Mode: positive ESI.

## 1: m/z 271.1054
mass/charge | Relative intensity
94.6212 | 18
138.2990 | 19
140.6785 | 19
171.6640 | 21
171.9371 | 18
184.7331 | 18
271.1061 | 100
The ion is C13H16N2NaO3+. This ion alone may not settle the call. Much of the strong signal is not assigned to this ion.

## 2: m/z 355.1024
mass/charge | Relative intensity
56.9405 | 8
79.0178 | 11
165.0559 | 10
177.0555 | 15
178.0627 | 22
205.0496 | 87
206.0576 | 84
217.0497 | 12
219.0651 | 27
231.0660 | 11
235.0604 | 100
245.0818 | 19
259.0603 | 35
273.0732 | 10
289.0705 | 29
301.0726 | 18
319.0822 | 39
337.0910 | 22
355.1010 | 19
Tentatively Biflorin, Cc1cc(=O)c2c(O)c(C3OC(CO)C(O)C(O)C3O)c(O)cc2o1 or a related isomer (C16H18O9, [M+H]+).
Candidates for C16H18O9 [M+H]+, with the chance of each: Biflorin, Cc1cc(=O)c2c(O)c(C3OC(CO)C(O)C(O)C3O)c(O)cc2o1 (0.37) | Isobiflorin, Cc1cc(=O)c2c(O)cc(O)c(C3OC(CO)C(O)C(O)C3O)c2o1 (0.21) | not listed (0.42)
Peaks: 79.0178: C5H3O+ | 177.0555: C10H9O3+ | 178.0627: C10H10O3+• | 205.0496: C11H9O4+ | 206.0576: C11H10O4+• | 217.0497: C12H9O4+ | 219.0651: C12H11O4+ | 231.0660: C13H11O4+ | 235.0604: C12H11O5+ | 245.0818: C14H13O4+ | 259.0603: C14H11O5+ (C2H8O4 lost) | 289.0705: C15H13O6+ (CH6O3 lost) | 337.0910: C16H17O8+ (H2O lost) | 355.1010: C16H19O9+ (precursor)

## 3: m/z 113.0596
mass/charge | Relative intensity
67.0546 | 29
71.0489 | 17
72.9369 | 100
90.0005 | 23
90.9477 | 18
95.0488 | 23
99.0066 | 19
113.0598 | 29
Ion formula probably C6H9O2+. Much of the strong signal is not assigned to this ion.

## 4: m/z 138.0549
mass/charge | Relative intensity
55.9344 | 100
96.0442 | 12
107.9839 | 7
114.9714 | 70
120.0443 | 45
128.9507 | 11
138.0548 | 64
The ion is C7H8NO2+. Much of the strong signal is not assigned to this ion.

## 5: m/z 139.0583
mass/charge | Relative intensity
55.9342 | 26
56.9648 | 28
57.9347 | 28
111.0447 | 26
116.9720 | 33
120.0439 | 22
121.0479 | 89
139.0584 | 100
The ion is C7H8NO2+. The selected precursor is its M+1 isotope peak.

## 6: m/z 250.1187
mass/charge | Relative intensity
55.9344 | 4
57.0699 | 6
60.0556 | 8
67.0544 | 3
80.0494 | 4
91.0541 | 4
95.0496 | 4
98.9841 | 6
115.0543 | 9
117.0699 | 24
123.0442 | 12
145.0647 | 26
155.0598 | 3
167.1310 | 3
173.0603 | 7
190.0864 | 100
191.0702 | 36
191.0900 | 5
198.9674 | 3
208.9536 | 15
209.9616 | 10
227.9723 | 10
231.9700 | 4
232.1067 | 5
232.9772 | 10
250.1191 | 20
Ion formula probably C12H16N3O3+.
Peaks: 57.0699: C4H9+ | 80.0494: C5H6N+ | 115.0543: C9H7+ | 117.0699: C9H9+ | 123.0442: C7H7O2+ | 145.0647: C10H9O+ | 173.0603: C11H9O2+ (CH7N3O lost) | 190.0864: C11H12NO2+ (CH4N2O lost) | 191.0702: C11H11O3+ (CH5N3 lost) | 250.1191: C12H16N3O3+ (precursor)

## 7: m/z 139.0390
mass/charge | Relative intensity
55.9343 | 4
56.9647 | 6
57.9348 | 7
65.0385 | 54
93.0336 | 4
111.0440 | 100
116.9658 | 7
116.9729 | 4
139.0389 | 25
[M+H]+ of C7H6O3; best candidate, uncertain: 3,4-Dihydroxybenzaldehyde, O=Cc1ccc(O)c(O)c1.
Candidates for C7H6O3 [M+H]+, with the chance of each: 3,4-Dihydroxybenzaldehyde, O=Cc1ccc(O)c(O)c1 (0.57) | 2,3-Dihydroxybenzaldehyde, O=Cc1cccc(O)c1O (0.06) | 2,5-Dihydroxybenzaldehyde, O=Cc1cc(O)ccc1O (0.04) | not listed (0.33)
Peaks: 65.0385: C5H5+ (C2H2O3 lost) | 111.0440: C6H7O2+ (CO lost) | 139.0389: C7H7O3+ (precursor)

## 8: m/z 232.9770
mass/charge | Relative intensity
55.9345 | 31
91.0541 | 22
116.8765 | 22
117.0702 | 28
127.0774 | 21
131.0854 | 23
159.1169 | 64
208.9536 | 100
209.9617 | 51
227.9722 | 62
Reads as inorganic or metal-containing ion.

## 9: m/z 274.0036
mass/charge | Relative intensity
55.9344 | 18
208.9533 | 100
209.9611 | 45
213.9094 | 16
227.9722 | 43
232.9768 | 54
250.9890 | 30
Reads as inorganic or metal-containing ion.

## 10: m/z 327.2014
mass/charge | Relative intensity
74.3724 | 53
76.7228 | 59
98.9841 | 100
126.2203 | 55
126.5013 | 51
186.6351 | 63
The ion is C14H31O8+. A better scan would help confirm this. Much of the strong signal is not assigned to this ion.

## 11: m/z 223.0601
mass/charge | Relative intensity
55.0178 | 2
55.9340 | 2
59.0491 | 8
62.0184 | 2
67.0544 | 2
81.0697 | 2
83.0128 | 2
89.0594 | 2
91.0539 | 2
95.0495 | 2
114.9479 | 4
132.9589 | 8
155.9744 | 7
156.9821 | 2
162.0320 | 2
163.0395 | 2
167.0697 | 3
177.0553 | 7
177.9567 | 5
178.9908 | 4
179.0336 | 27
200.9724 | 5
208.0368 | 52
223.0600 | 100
Likely formula C11H10O5 ([M+H]+, ion C11H11O5+).
Peaks: 59.0491: C3H7O+ | 67.0544: C5H7+ | 83.0128: C4H3O2+ | 163.0395: C9H7O3+ (C2H4O2 lost) | 167.0697: C9H11O3+ (C2O2 lost) | 177.0553: C10H9O3+ (CH2O2 lost) | 179.0336: C9H7O4+ (C2H4O lost) | 208.0368: C10H8O5+• | 223.0600: C11H11O5+ (precursor)

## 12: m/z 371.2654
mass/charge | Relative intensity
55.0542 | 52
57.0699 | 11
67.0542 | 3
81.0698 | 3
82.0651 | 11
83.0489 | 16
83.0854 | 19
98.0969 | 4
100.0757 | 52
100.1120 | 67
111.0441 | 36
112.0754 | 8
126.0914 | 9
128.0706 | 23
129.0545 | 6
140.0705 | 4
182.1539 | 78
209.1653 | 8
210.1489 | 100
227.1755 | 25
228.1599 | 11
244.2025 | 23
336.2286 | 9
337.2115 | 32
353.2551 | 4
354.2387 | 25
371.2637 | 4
Likely N'-[6-[(6-amino-6-oxohexanoyl)amino]hexyl]hexanediamide, NC(=O)CCCCC(=O)NCCCCCCNC(=O)CCCCC(N)=O (C18H34N4O4, [M+H]+).
Candidates for C18H34N4O4 [M+H]+, with the chance of each: N'-[6-[(6-amino-6-oxohexanoyl)amino]hexyl]hexanediamide, NC(=O)CCCCC(=O)NCCCCCCNC(=O)CCCCC(N)=O (0.74) | not listed (0.26)
Peaks: 55.0542: C4H7+ | 57.0699: C4H9+ | 82.0651: C5H8N+ | 83.0489: C5H7O+ | 83.0854: C6H11+ | 98.0969: C6H12N+ | 100.0757: C5H10NO+ from *CCCCC(N)=O | 100.1120: C6H14N+ | 111.0441: C6H7O2+ | 112.0754: C6H10NO+ | 126.0914: C7H12NO+ | 128.0706: C6H10NO2+ from *C(=O)CCCCC(N)=O | 129.0545: C6H9O3+ | 140.0705: C7H10NO2+ | 182.1539: C11H20NO+ | 209.1653: C12H21N2O+ | 210.1489: C12H20NO2+ | 227.1755: C12H23N2O2+ from *CCCCCCNC(=O)CCCCC(N)=O | 228.1599: C12H22NO3+ | 244.2025: C12H26N3O2+ from *NCCCCCCNC(=O)CCCCC(N)=O | 336.2286: C18H30N3O3+ (H2O + NH3 lost) | 354.2387: C18H32N3O4+ (NH3 lost) | 371.2637: C18H35N4O4+ (precursor)

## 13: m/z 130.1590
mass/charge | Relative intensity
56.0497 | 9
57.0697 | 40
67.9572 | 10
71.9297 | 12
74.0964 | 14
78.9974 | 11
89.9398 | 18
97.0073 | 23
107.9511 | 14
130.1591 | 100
The ion is C8H20N+.

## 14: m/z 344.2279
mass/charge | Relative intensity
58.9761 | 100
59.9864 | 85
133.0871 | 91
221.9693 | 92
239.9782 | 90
The ion is C14H34NO8+. This ion alone may not settle the call. Much of the strong signal is not assigned to this ion.

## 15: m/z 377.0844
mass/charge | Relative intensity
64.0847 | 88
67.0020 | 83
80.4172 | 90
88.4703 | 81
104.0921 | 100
The ion is C16H18NaO9+. This ion alone may not settle the call. Much of the strong signal is not assigned to this ion.

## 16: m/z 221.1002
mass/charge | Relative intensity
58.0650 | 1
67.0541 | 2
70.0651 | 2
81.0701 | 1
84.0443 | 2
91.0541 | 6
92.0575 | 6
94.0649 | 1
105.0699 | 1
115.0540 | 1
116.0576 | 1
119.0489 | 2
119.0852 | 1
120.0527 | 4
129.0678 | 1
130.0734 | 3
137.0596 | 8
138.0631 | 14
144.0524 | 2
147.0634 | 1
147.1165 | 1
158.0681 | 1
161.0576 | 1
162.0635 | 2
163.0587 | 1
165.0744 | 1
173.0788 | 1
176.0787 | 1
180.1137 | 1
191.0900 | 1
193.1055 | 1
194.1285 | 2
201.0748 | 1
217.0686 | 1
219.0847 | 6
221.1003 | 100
The ion is C12H14NO3+. The selected precursor is its M+1 isotope peak.
